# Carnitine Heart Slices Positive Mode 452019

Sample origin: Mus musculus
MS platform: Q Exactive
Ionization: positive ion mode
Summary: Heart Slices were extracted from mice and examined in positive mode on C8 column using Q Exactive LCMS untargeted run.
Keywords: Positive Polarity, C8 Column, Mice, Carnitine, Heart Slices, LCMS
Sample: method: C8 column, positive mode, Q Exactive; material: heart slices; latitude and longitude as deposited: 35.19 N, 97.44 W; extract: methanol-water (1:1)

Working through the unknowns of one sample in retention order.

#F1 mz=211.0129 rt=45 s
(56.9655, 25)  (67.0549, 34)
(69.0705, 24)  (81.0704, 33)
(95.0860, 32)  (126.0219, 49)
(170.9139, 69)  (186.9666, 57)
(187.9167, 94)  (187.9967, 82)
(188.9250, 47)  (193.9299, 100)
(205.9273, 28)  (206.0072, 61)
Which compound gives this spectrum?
No formula scored well. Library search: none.

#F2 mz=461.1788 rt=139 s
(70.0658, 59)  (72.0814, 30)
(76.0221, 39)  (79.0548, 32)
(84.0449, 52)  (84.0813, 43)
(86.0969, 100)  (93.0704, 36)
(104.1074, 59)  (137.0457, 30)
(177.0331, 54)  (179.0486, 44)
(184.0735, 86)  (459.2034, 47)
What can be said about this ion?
Small ions: 104.1074 C5H14NO+, 93.0704 C7H9+, 86.0969 C5H12N+, 84.0813 C5H10N+, 84.0449 C4H6NO+, 79.0548 C6H7+, 72.0814 C4H10N+, 70.0658 C4H8N+. Tentative formulas, best first: C23H26N4NaO5+ (90% of fragment height). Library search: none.

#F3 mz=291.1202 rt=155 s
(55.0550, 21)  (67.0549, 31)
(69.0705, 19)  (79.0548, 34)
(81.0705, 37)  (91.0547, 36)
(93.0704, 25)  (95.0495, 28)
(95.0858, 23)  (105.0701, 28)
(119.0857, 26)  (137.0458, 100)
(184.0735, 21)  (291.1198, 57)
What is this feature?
Small ions: 119.0857 C9H11+, 105.0701 C8H9+, 95.0858 C7H11+, 95.0495 C6H7O+, 93.0704 C7H9+, 91.0547 C7H7+, 81.0705 C6H9+, 79.0548 C6H7+, 69.0705 C5H9+, 67.0549 C5H7+, 55.0550 C4H7+. Tentative formulas, best first: C12H23N2O2S2+ (92% of fragment height). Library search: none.

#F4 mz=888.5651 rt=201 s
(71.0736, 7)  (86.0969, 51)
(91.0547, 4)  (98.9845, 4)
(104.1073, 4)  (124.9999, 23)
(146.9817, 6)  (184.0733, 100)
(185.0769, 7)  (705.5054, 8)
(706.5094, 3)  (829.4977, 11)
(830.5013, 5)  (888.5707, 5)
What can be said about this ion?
Neutral losses: C3H9N to 829.4977. Small ions: 86.0969 C5H12N+. No formula scored well. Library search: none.

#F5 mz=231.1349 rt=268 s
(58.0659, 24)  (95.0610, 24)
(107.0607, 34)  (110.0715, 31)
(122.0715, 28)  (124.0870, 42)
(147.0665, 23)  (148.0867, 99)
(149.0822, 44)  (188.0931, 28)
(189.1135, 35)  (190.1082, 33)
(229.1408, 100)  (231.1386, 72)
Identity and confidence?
Best ion formula, uncertain: C11H15N6+. Another ion of the same compound would help confirm this.
Peaks: 58.0659: C3H8N+; 95.0610: C5H7N2+; 107.0607: C6H7N2+; 110.0715: C5H8N3+; 122.0715: C6H8N3+; 124.0870: C6H10N3+; 147.0665: C7H7N4+; 148.0867: C8H10N3+; 149.0822: C7H9N4+; 188.0931: C9H10N5+; 189.1135: C10H13N4+; 231.1386: C11H15N6+ precursor

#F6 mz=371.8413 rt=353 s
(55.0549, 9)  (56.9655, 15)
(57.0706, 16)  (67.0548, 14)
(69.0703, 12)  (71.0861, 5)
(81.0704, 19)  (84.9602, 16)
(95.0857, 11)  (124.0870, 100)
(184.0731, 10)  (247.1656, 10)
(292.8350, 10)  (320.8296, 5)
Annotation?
Small ions: 124.0870 C6H10N3+, 95.0857 C7H11+, 81.0704 C6H9+, 71.0861 C5H11+, 69.0703 C5H9+, 67.0548 C5H7+, 57.0706 C4H9+, 55.0549 C4H7+. No formula scored well. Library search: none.

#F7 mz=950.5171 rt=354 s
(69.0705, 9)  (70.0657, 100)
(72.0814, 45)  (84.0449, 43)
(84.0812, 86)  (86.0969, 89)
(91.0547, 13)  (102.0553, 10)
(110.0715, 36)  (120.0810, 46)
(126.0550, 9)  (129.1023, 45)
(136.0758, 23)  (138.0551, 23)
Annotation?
Small ions: 120.0810 C8H10N+, 110.0715 C5H8N3+, 102.0553 C4H8NO2+, 91.0547 C7H7+, 86.0969 C5H12N+, 84.0812 C5H10N+, 84.0449 C4H6NO+, 72.0814 C4H10N+, 70.0657 C4H8N+, 69.0705 C5H9+. No formula scored well. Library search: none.

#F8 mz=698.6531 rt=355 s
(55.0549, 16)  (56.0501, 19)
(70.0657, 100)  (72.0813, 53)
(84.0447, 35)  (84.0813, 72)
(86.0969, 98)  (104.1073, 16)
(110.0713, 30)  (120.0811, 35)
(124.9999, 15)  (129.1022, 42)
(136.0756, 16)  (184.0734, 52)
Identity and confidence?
Small ions: 120.0811 C8H10N+, 110.0713 C5H8N3+, 104.1073 C5H14NO+, 86.0969 C5H12N+, 84.0813 C5H10N+, 84.0447 C4H6NO+, 72.0813 C4H10N+, 70.0657 C4H8N+, 56.0501 C3H6N+, 55.0549 C4H7+. No formula scored well. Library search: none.

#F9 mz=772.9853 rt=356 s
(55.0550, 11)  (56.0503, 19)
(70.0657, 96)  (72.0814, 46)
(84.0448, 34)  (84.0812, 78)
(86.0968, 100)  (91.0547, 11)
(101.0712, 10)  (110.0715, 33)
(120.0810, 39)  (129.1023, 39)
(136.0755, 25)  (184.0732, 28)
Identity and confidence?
Small ions: 120.0810 C8H10N+, 110.0715 C5H8N3+, 101.0712 C4H9N2O+, 91.0547 C7H7+, 86.0968 C5H12N+, 84.0812 C5H10N+, 84.0448 C4H6NO+, 72.0814 C4H10N+, 70.0657 C4H8N+, 56.0503 C3H6N+, 55.0550 C4H7+. No formula scored well. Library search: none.

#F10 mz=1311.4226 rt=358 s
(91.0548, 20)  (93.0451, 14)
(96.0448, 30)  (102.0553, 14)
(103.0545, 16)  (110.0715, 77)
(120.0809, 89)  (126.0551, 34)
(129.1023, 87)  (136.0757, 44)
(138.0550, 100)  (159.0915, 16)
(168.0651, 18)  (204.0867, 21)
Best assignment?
Small ions: 159.0915 C10H11N2+, 120.0809 C8H10N+, 110.0715 C5H8N3+, 103.0545 C8H7+, 102.0553 C4H8NO2+, 96.0448 C5H6NO+, 93.0451 C5H5N2+, 91.0548 C7H7+. No formula scored well. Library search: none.

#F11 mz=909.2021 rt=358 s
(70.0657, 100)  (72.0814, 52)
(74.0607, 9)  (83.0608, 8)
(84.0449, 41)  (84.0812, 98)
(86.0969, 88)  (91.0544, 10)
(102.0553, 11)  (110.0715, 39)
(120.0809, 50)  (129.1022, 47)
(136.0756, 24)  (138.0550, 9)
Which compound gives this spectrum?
Small ions: 120.0809 C8H10N+, 110.0715 C5H8N3+, 102.0553 C4H8NO2+, 91.0544 C7H7+, 86.0969 C5H12N+, 84.0812 C5H10N+, 84.0449 C4H6NO+, 83.0608 C4H7N2+, 74.0607 C3H8NO+, 72.0814 C4H10N+, 70.0657 C4H8N+. No formula scored well. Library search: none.

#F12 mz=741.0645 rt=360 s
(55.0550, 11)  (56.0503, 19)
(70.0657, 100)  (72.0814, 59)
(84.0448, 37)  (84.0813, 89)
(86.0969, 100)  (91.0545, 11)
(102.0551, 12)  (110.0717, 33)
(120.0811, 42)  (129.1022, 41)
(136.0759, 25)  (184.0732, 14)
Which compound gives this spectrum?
Small ions: 120.0811 C8H10N+, 110.0717 C5H8N3+, 102.0551 C4H8NO2+, 91.0545 C7H7+, 86.0969 C5H12N+, 84.0813 C5H10N+, 84.0448 C4H6NO+, 72.0814 C4H10N+, 70.0657 C4H8N+, 56.0503 C3H6N+, 55.0550 C4H7+. No formula scored well. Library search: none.

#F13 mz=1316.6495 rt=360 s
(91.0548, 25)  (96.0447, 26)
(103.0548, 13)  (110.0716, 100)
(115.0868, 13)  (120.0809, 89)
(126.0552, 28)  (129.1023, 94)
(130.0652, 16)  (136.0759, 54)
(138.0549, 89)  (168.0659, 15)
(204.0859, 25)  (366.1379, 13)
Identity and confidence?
Small ions: 130.0652 C9H8N+, 126.0552 C6H8NO2+, 120.0809 C8H10N+, 115.0868 C5H11N2O+, 110.0716 C5H8N3+, 103.0548 C8H7+, 96.0447 C5H6NO+, 91.0548 C7H7+. No formula scored well. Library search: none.

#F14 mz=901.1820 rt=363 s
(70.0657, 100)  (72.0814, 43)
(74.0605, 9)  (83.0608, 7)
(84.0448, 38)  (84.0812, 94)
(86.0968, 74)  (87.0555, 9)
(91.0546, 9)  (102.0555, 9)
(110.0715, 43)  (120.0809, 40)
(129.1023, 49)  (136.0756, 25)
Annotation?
Small ions: 120.0809 C8H10N+, 110.0715 C5H8N3+, 102.0555 C4H8NO2+, 91.0546 C7H7+, 87.0555 C3H7N2O+, 86.0968 C5H12N+, 84.0812 C5H10N+, 84.0448 C4H6NO+, 83.0608 C4H7N2+, 74.0605 C3H8NO+, 72.0814 C4H10N+, 70.0657 C4H8N+. No formula scored well. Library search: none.

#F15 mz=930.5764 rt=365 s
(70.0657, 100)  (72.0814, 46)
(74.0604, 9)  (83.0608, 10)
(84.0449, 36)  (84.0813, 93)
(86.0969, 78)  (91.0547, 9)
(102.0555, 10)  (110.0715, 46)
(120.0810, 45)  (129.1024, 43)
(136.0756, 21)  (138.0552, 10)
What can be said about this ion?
Small ions: 138.0552 C7H8NO2+, 120.0810 C8H10N+, 110.0715 C5H8N3+, 102.0555 C4H8NO2+, 91.0547 C7H7+, 86.0969 C5H12N+, 84.0813 C5H10N+, 84.0449 C4H6NO+, 83.0608 C4H7N2+, 74.0604 C3H8NO+, 72.0814 C4H10N+, 70.0657 C4H8N+. No formula scored well. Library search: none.

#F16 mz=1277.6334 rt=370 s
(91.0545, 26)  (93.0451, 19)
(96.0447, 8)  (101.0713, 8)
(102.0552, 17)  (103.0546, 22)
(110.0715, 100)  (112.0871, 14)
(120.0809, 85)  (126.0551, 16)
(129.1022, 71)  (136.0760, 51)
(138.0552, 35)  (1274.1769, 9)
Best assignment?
Small ions: 136.0760 C8H10NO+, 120.0809 C8H10N+, 112.0871 C5H10N3+, 110.0715 C5H8N3+, 103.0546 C8H7+, 102.0552 C4H8NO2+, 101.0713 C4H9N2O+, 96.0447 C5H6NO+, 93.0451 C5H5N2+, 91.0545 C7H7+. No formula scored well. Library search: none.

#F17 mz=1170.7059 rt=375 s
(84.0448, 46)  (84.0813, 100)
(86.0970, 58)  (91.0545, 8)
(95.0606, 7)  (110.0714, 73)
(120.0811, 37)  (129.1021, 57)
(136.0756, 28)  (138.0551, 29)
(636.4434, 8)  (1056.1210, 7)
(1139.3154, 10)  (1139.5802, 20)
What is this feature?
Small ions: 120.0811 C8H10N+, 110.0714 C5H8N3+, 95.0606 C5H7N2+, 91.0545 C7H7+, 86.0970 C5H12N+, 84.0813 C5H10N+, 84.0448 C4H6NO+. No formula scored well. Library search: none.

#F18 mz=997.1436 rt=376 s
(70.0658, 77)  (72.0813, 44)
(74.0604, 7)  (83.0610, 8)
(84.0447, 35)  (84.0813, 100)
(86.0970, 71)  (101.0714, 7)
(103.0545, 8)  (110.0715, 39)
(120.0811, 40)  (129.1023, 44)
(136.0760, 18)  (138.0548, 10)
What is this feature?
Small ions: 136.0760 C8H10NO+, 120.0811 C8H10N+, 110.0715 C5H8N3+, 103.0545 C8H7+, 101.0714 C4H9N2O+, 86.0970 C5H12N+, 84.0813 C5H10N+, 84.0447 C4H6NO+, 83.0610 C4H7N2+, 74.0604 C3H8NO+, 72.0813 C4H10N+, 70.0658 C4H8N+. No formula scored well. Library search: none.
